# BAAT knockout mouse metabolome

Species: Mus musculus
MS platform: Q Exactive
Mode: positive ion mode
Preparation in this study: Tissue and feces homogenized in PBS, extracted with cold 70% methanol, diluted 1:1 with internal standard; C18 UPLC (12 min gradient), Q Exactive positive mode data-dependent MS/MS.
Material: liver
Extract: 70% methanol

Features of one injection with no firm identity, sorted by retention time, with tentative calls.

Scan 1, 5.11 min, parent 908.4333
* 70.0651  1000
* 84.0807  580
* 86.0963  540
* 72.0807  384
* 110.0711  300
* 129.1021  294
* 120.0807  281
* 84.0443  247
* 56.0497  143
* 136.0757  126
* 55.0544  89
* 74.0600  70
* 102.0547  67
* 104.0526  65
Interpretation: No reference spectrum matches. Formula: undetermined. Small ions: 110.0711 C5H8N3+, 102.0547 C4H8NO2+, 86.0963 C5H12N+, 84.0807 C5H10N+, 84.0443 C4H6NO+, 74.0600 C3H8NO+, 72.0807 C4H10N+, 70.0651 C4H8N+, 56.0497 C3H6N+, 55.0544 C4H7+. Possible markers: 110.0711 (histidine immonium), 86.0963 (leucine or isoleucine immonium), 84.0807 (lysine or pipecolate immonium).

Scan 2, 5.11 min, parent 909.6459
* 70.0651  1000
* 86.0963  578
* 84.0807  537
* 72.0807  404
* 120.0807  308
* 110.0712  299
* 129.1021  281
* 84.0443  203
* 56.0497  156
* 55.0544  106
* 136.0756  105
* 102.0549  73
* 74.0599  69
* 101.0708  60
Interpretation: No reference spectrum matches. Formula: undetermined. Small ions: 110.0712 C5H8N3+, 102.0549 C4H8NO2+, 101.0708 C4H9N2O+, 86.0963 C5H12N+, 84.0807 C5H10N+, 84.0443 C4H6NO+, 74.0599 C3H8NO+, 72.0807 C4H10N+, 70.0651 C4H8N+, 56.0497 C3H6N+, 55.0544 C4H7+. Possible markers: 110.0712 (histidine immonium), 86.0963 (leucine or isoleucine immonium), 84.0807 (lysine or pipecolate immonium).

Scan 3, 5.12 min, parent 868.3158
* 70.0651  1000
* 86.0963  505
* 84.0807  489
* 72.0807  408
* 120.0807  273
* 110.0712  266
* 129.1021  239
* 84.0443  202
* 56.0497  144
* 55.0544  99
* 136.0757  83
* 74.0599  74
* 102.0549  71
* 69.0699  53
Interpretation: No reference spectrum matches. Formula: undetermined. Small ions: 110.0712 C5H8N3+, 102.0549 C4H8NO2+, 86.0963 C5H12N+, 84.0807 C5H10N+, 84.0443 C4H6NO+, 74.0599 C3H8NO+, 72.0807 C4H10N+, 70.0651 C4H8N+, 69.0699 C5H9+, 56.0497 C3H6N+, 55.0544 C4H7+. Possible markers: 110.0712 (histidine immonium), 86.0963 (leucine or isoleucine immonium), 84.0807 (lysine or pipecolate immonium).

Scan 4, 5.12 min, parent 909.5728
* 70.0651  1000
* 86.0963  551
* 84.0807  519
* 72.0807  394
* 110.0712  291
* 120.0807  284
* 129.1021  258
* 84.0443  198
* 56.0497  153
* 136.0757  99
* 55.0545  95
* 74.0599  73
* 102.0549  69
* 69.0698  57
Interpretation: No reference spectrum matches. Formula: undetermined. Small ions: 110.0712 C5H8N3+, 102.0549 C4H8NO2+, 86.0963 C5H12N+, 84.0807 C5H10N+, 84.0443 C4H6NO+, 74.0599 C3H8NO+, 72.0807 C4H10N+, 70.0651 C4H8N+, 69.0698 C5H9+, 56.0497 C3H6N+, 55.0545 C4H7+. Possible markers: 110.0712 (histidine immonium), 86.0963 (leucine or isoleucine immonium), 84.0807 (lysine or pipecolate immonium).

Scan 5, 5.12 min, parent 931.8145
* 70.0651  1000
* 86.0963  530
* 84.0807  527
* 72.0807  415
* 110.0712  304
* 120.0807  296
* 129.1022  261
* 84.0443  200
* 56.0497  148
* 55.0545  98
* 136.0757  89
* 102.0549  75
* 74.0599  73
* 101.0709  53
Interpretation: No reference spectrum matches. Formula: undetermined. Small ions: 110.0712 C5H8N3+, 102.0549 C4H8NO2+, 101.0709 C4H9N2O+, 86.0963 C5H12N+, 84.0807 C5H10N+, 84.0443 C4H6NO+, 74.0599 C3H8NO+, 72.0807 C4H10N+, 70.0651 C4H8N+, 56.0497 C3H6N+, 55.0545 C4H7+. Possible markers: 110.0712 (histidine immonium), 86.0963 (leucine or isoleucine immonium), 84.0807 (lysine or pipecolate immonium).

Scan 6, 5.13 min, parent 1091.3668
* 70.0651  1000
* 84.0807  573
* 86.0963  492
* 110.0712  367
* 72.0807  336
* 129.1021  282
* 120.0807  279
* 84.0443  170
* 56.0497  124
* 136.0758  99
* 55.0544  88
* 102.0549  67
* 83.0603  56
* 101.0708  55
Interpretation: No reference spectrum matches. Formula: undetermined. Small ions: 110.0712 C5H8N3+, 102.0549 C4H8NO2+, 101.0708 C4H9N2O+, 86.0963 C5H12N+, 84.0807 C5H10N+, 84.0443 C4H6NO+, 83.0603 C4H7N2+, 72.0807 C4H10N+, 70.0651 C4H8N+, 56.0497 C3H6N+, 55.0544 C4H7+. Possible markers: 110.0712 (histidine immonium), 86.0963 (leucine or isoleucine immonium), 84.0807 (lysine or pipecolate immonium).

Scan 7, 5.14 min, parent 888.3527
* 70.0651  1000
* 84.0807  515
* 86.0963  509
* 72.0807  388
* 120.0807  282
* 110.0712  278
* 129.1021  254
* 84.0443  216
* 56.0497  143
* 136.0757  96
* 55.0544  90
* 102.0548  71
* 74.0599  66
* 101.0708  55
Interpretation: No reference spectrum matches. Formula: undetermined. Small ions: 110.0712 C5H8N3+, 102.0548 C4H8NO2+, 101.0708 C4H9N2O+, 86.0963 C5H12N+, 84.0807 C5H10N+, 84.0443 C4H6NO+, 74.0599 C3H8NO+, 72.0807 C4H10N+, 70.0651 C4H8N+, 56.0497 C3H6N+, 55.0544 C4H7+. Possible markers: 110.0712 (histidine immonium), 86.0963 (leucine or isoleucine immonium), 84.0807 (lysine or pipecolate immonium).

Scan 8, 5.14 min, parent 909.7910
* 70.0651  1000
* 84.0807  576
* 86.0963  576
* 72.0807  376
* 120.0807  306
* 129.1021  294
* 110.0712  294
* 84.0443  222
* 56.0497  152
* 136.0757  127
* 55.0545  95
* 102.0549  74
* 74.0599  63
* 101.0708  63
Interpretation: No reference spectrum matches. Formula: undetermined. Small ions: 110.0712 C5H8N3+, 102.0549 C4H8NO2+, 101.0708 C4H9N2O+, 86.0963 C5H12N+, 84.0807 C5H10N+, 84.0443 C4H6NO+, 74.0599 C3H8NO+, 72.0807 C4H10N+, 70.0651 C4H8N+, 56.0497 C3H6N+, 55.0545 C4H7+. Possible markers: 110.0712 (histidine immonium), 86.0963 (leucine or isoleucine immonium), 84.0807 (lysine or pipecolate immonium).
